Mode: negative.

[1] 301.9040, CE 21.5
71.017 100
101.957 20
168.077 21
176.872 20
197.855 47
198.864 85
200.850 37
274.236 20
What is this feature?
Reads as inorganic or metal-containing ion. (p = 0.80). Observed at 268 s.

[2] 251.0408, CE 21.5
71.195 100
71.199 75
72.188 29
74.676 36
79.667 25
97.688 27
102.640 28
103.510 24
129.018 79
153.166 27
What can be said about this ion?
Tentative composition C8H11O9-. This scan alone may not settle the call. Much of the strong signal is not assigned to this ion. Observed at 269 s.

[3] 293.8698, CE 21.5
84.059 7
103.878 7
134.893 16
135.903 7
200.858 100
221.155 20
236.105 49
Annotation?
Reads as inorganic or metal-containing ion. (p = 0.80). Observed at 270 s.

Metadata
Organism: Solanum lycopersicum
Mass spectrometer: Thermo Q Exactive Plus Orbitrap
Extract: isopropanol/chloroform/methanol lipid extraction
Treatment: hypoxia (48 h waterlogging)
Strain: Moneymaker
Method: C30 reversed phase, negative mode
Material: roots
This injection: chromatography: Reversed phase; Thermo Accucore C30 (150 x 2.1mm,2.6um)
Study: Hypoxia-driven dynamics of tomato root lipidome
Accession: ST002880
